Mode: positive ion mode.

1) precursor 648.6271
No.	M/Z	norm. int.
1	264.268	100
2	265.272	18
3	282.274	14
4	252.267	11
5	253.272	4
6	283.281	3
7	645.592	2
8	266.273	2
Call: A weak lead: Cer 42:2;O2, C42H81NO3, [M+H]+. Estimated probability 0.61. Retention 689 s.
Peak formulas, by exact mass: 252.267: C17H34N+; 264.268: C18H34N+

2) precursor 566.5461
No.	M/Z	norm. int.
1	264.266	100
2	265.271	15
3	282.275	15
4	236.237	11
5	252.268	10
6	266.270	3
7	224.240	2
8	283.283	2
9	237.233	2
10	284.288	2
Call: A weak lead: Cer 36:1;O2, C36H71NO3, [M+H]+. A better scan would help confirm this. Estimated probability 0.61. Retention 596 s.
Peak formulas, by exact mass: 236.237: C16H30N+; 252.268: C17H34N+; 264.266: C18H34N+

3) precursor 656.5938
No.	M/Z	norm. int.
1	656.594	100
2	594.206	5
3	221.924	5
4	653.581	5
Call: Best ion formula, uncertain: C41H79NNaO3+. Another ion of the same compound would help confirm this. Retention 660 s.

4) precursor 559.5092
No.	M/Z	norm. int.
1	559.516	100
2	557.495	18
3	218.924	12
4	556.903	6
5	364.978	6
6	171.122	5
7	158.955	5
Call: Likely inorganic or metal-containing ion. A better scan would help confirm this. Estimated probability 0.72. Retention 598 s.

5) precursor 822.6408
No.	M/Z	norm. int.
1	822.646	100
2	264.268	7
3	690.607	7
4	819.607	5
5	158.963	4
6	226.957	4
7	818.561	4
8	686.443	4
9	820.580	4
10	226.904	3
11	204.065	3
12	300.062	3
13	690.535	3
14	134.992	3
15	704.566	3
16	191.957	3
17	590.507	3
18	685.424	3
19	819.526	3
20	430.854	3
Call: Best ion formula, uncertain: C46H89NNaO9+. A better scan would help confirm this. Retention 605 s.

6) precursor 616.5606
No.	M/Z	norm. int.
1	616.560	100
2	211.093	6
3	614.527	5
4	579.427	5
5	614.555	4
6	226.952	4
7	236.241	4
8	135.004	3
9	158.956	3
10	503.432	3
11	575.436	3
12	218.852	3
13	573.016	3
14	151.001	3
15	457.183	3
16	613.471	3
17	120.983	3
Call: Best ion formula, uncertain: C40H74NO3+. A better scan would help confirm this. Retention 635 s.

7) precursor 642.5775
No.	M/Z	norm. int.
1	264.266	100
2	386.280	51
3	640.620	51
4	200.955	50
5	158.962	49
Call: Best ion formula, uncertain: C42H76NO3+. A better scan would help confirm this. Retention 638 s.

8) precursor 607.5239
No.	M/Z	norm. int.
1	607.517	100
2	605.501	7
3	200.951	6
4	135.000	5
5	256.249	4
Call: Likely inorganic or metal-containing ion. A better scan would help confirm this. Estimated probability 0.78. Retention 649 s.

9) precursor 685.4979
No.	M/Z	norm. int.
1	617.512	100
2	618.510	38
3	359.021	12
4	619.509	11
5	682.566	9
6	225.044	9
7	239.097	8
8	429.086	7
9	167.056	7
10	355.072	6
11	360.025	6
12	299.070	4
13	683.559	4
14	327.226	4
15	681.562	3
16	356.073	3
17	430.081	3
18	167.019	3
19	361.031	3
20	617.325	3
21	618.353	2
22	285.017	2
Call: Likely inorganic or metal-containing ion. A better scan would help confirm this. Estimated probability 0.73. Retention 620 s.

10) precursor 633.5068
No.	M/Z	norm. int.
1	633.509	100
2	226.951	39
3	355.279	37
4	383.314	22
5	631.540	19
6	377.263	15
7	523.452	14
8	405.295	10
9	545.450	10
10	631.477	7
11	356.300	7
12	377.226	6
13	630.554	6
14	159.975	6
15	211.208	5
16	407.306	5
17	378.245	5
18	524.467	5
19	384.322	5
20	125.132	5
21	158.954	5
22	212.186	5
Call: Likely inorganic or metal-containing ion. A better scan would help confirm this. Estimated probability 0.78. Retention 647 s.

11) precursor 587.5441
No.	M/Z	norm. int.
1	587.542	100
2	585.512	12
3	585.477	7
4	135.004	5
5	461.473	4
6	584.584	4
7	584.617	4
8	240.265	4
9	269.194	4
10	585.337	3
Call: Likely inorganic or metal-containing ion. A better scan would help confirm this. Estimated probability 0.78. Retention 636 s.

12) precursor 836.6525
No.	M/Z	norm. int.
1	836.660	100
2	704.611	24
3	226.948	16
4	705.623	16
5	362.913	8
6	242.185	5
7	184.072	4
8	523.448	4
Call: Best ion formula, uncertain: C49H91NO7P+. A better scan would help confirm this. Estimated probability 0.73. Retention 630 s.
Peak formulas, by exact mass: 184.072: C5H15NO4P+; 704.611: C44H83NO3P+; 705.623: C48H81O3+; 836.660: C49H91NO7P+ precursor

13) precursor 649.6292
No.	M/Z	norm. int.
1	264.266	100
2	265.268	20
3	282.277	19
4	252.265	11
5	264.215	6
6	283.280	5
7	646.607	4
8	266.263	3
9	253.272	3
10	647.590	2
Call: Composition C42H82NO3+; not identified further. What was isolated is the M+1 isotope of that ion. Retention 692 s.

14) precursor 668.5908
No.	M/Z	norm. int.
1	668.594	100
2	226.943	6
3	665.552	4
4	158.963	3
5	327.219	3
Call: Best ion formula, uncertain: C44H78NO3+. A better scan would help confirm this. Retention 639 s.

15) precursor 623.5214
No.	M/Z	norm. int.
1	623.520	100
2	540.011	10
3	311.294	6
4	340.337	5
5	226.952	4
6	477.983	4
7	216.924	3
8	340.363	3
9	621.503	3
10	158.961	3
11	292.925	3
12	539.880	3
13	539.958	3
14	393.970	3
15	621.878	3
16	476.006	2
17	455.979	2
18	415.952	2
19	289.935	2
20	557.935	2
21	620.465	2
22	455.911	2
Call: Likely inorganic or metal-containing ion. A better scan would help confirm this. Estimated probability 0.71. Retention 607 s.

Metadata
Source given for the study: animalia
Mass spectrometer: maXis
Preparation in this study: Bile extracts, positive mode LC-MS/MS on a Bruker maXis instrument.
Material: bile
Method: positive mode LC-MS/MS, maXis
Data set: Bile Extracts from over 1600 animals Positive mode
Keywords: Bile Acids, Animals, Bile Salts
Repository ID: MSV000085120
